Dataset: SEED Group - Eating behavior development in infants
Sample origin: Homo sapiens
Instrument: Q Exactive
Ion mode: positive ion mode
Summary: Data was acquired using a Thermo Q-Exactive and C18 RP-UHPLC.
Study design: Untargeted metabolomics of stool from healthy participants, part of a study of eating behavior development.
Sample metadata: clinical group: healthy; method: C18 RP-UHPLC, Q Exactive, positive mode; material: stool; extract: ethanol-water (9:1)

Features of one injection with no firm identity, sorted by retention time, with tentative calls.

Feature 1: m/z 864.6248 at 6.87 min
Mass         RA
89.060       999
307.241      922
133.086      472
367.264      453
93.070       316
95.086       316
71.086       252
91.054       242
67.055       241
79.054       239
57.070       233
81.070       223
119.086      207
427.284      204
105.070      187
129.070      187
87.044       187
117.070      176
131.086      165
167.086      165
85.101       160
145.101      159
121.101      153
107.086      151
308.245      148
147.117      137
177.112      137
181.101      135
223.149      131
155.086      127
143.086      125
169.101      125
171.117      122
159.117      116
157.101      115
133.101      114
Tentative composition C42H90NO16+. Estimated probability 0.70.
Fragment ions: 427.284 = C27H39O4+; 367.264 = C25H35O2+; 307.241 = C23H31+; 223.149 = C17H19+; 181.101 = C14H13+; 177.112 = C8H17O4+; 171.117 = C13H15+; 169.101 = C13H13+; 167.086 = C13H11+; 159.117 = C12H15+; 157.101 = C12H13+; 155.086 = C12H11+; 147.117 = C11H15+; 145.101 = C11H13+; 143.086 = C11H11+; 133.101 = C10H13+; 133.086 = C6H13O3+; 131.086 = C10H11+; 129.070 = C10H9+; 119.086 = C9H11+; 117.070 = C9H9+; 107.086 = C8H11+; 105.070 = C8H9+; 95.086 = C7H11+; 93.070 = C7H9+; 91.054 = C7H7+; 89.060 = C4H9O2+; 87.044 = C4H7O2+; 85.101 = C6H13+; 81.070 = C6H9+; 79.054 = C6H7+; 71.086 = C5H11+; 67.055 = C5H7+; 57.070 = C4H9+
Structure candidates for C42H86O16 [M+NH4]+, most likely first: CCCCCCCCCCCCOCCOCCOCCOCCOCCOCCOCCOCCOCCOCCOCCOCCOCCOCCOCCO, p=0.43; not listed, p=0.57

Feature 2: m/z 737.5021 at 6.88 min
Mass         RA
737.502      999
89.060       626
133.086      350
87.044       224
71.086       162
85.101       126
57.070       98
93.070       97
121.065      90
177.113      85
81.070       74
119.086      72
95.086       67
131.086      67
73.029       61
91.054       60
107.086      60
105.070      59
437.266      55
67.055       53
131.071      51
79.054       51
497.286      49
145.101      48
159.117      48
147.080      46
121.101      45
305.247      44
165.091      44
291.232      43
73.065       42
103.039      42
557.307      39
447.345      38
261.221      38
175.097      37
Likely formula C36H74O13 ([M+Na]+, ion C36H74NaO13+). Another ion of the same compound would help confirm this. Estimated probability 0.71.
Fragment ions: 737.502 = precursor; 305.247 = C20H33O2+; 291.232 = C19H31O2+; 261.221 = C18H29O+; 177.113 = C8H17O4+; 175.097 = C8H15O4+; 165.091 = C10H13O2+; 159.117 = C12H15+; 147.080 = C10H11O+; 145.101 = C11H13+; 133.086 = C6H13O3+; 131.086 = C10H11+; 131.071 = C6H11O3+; 121.065 = C8H9O+; 119.086 = C9H11+; 107.086 = C8H11+; 105.070 = C8H9+; 103.039 = C4H7O3+; 95.086 = C7H11+; 93.070 = C7H9+; 91.054 = C7H7+; 89.060 = C4H9O2+; 87.044 = C4H7O2+; 85.101 = C6H13+; 81.070 = C6H9+; 79.054 = C6H7+; 73.065 = C4H9O+; 73.029 = C3H5O2+; 71.086 = C5H11+; 67.055 = C5H7+; 57.070 = C4H9+

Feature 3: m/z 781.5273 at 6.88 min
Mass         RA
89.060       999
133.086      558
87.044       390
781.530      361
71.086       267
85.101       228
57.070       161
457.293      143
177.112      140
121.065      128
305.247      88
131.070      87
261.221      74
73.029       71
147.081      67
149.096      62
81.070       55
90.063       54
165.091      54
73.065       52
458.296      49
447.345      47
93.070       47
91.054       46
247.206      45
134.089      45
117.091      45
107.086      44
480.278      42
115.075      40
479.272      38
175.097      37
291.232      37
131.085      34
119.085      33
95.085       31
Tentative composition C38H78NaO14+. Another ion of the same compound would help confirm this. Estimated probability 0.69.
Fragment ions: 781.530 = precursor; 305.247 = C20H33O2+; 261.221 = C18H29O+; 247.206 = C17H27O+; 177.112 = C8H17O4+; 165.091 = C10H13O2+; 149.096 = C10H13O+; 147.081 = C10H11O+; 133.086 = C6H13O3+; 131.070 = C6H11O3+; 121.065 = C8H9O+; 117.091 = C6H13O2+; 115.075 = C6H11O2+; 107.086 = C8H11+; 93.070 = C7H9+; 91.054 = C7H7+; 89.060 = C4H9O2+; 87.044 = C4H7O2+; 85.101 = C6H13+; 81.070 = C6H9+; 73.065 = C4H9O+; 73.029 = C3H5O2+; 71.086 = C5H11+; 57.070 = C4H9+

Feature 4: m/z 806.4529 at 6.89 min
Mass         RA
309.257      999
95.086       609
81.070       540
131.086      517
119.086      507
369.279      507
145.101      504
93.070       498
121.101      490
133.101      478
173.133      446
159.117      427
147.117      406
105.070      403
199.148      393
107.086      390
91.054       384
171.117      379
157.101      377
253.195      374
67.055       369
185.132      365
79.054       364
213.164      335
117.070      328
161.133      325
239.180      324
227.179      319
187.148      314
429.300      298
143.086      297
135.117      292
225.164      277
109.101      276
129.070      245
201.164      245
Likely formula C39H64O16 ([M+NH4]+, ion C39H68NO16+). Class: Steroids and steroid derivatives. Estimated probability 0.79.
Fragment ions: 429.300 = C27H41O4+; 369.279 = C25H37O2+; 309.257 = C23H33+; 253.195 = C19H25+; 239.180 = C18H23+; 227.179 = C17H23+; 225.164 = C17H21+; 213.164 = C16H21+; 201.164 = C15H21+; 199.148 = C15H19+; 187.148 = C14H19+; 185.132 = C14H17+; 173.133 = C13H17+; 171.117 = C13H15+; 161.133 = C12H17+; 159.117 = C12H15+; 157.101 = C12H13+; 147.117 = C11H15+; 145.101 = C11H13+; 143.086 = C11H11+; 135.117 = C10H15+; 133.101 = C10H13+; 131.086 = C10H11+; 129.070 = C10H9+; 119.086 = C9H11+; 117.070 = C9H9+; 109.101 = C8H13+; 107.086 = C8H11+; 105.070 = C8H9+; 95.086 = C7H11+; 93.070 = C7H9+; 91.054 = C7H7+; 81.070 = C6H9+; 79.054 = C6H7+; 67.055 = C5H7+

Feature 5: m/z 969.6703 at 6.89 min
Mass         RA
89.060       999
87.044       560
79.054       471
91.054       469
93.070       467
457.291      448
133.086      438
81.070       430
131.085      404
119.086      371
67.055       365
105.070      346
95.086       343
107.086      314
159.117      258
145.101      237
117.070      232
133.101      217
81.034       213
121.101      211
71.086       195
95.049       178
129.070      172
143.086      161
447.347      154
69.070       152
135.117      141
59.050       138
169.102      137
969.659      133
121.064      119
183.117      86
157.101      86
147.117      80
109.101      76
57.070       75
[M+Na]+ of C48H98O17; best candidate, uncertain: CC(O)COC(C)COC(C)COC(C)COC(C)COC(C)COC(C)COC(C)COC(C)COC(C)COC(C)COC(C)COC(C)COC(C)COC(C)COC(C)CO. Class: Organooxygen compounds. Another ion of the same compound would help confirm this. Estimated probability 0.68.
Fragment ions: 969.659 = precursor; 447.347 = C28H47O4+; 183.117 = C14H15+; 169.102 = C13H13+; 159.117 = C12H15+; 157.101 = C12H13+; 147.117 = C11H15+; 145.101 = C11H13+; 143.086 = C11H11+; 135.117 = C10H15+; 133.101 = C10H13+; 133.086 = C6H13O3+; 131.085 = C10H11+; 129.070 = C10H9+; 121.064 = C8H9O+; 119.086 = C9H11+; 117.070 = C9H9+; 109.101 = C8H13+; 107.086 = C8H11+; 105.070 = C8H9+; 95.086 = C7H11+; 95.049 = C6H7O+; 93.070 = C7H9+; 91.054 = C7H7+; 89.060 = C4H9O2+; 87.044 = C4H7O2+; 81.070 = C6H9+; 81.034 = C5H5O+; 79.054 = C6H7+; 71.086 = C5H11+; 69.070 = C5H9+; 67.055 = C5H7+; 59.050 = C3H7O+; 57.070 = C4H9+

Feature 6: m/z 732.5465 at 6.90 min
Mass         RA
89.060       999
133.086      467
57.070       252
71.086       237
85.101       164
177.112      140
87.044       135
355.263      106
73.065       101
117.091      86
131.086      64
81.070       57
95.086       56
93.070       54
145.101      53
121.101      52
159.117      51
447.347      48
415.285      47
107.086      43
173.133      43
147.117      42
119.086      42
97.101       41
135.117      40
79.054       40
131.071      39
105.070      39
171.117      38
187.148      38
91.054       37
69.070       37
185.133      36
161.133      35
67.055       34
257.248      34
Tentatively CCCCCCCCCCCCOCCOCCOCCOCCOCCOCCOCCOCCOCCOCCOCCOCCO or a related isomer (C36H74O13, [M+NH4]+). Class: Organooxygen compounds. Estimated probability 0.52.
Fragment ions: 355.263 = C24H35O2+; 177.112 = C8H17O4+; 173.133 = C13H17+; 159.117 = C12H15+; 147.117 = C11H15+; 145.101 = C11H13+; 135.117 = C10H15+; 133.086 = C6H13O3+; 131.086 = C10H11+; 119.086 = C9H11+; 117.091 = C6H13O2+; 107.086 = C8H11+; 97.101 = C7H13+; 95.086 = C7H11+; 93.070 = C7H9+; 89.060 = C4H9O2+; 87.044 = C4H7O2+; 85.101 = C6H13+; 81.070 = C6H9+; 73.065 = C4H9O+; 71.086 = C5H11+; 57.070 = C4H9+
Structure candidates for C36H74O13 [M+NH4]+, most likely first: CCCCCCCCCCCCOCCOCCOCCOCCOCCOCCOCCOCCOCCOCCOCCOCCO, p=0.52; not listed, p=0.48

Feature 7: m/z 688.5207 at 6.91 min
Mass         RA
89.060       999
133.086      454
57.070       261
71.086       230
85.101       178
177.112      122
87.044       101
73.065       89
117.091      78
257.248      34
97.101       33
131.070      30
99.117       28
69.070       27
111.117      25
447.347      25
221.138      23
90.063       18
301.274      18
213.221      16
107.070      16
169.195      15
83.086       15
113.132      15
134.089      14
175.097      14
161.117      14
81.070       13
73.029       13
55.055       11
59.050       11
Tentatively CCCCCCCCCCCCOCCOCCOCCOCCOCCOCCOCCOCCOCCOCCOCCO or a related isomer (C34H70O12, [M+NH4]+). Class: Organooxygen compounds. Estimated probability 0.57.
Fragment ions: 177.112 = C8H17O4+; 133.086 = C6H13O3+; 117.091 = C6H13O2+; 89.060 = C4H9O2+; 87.044 = C4H7O2+; 85.101 = C6H13+; 73.065 = C4H9O+; 71.086 = C5H11+; 57.070 = C4H9+
Structure candidates for C34H70O12 [M+NH4]+, most likely first: CCCCCCCCCCCCOCCOCCOCCOCCOCCOCCOCCOCCOCCOCCOCCO, p=0.57; not listed, p=0.43

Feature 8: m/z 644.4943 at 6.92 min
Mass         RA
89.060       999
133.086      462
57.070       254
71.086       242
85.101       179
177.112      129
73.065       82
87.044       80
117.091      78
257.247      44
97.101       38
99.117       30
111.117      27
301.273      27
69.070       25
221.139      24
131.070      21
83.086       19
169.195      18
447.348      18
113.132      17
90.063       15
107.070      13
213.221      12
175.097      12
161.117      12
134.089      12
Tentatively CCCCCCCCCCCCOCCOCCOCCOCCOCCOCCOCCOCCOCCOCCO or a related isomer (C32H66O11, [M+NH4]+). Class: Organooxygen compounds. Estimated probability 0.54.
Fragment ions: 257.247 = C16H33O2+; 177.112 = C8H17O4+; 133.086 = C6H13O3+; 117.091 = C6H13O2+; 89.060 = C4H9O2+; 87.044 = C4H7O2+; 85.101 = C6H13+; 73.065 = C4H9O+; 71.086 = C5H11+; 57.070 = C4H9+
Structure candidates for C32H66O11 [M+NH4]+, most likely first: CCCCCCCCCCCCOCCOCCOCCOCCOCCOCCOCCOCCOCCOCCO, p=0.54; not listed, p=0.46
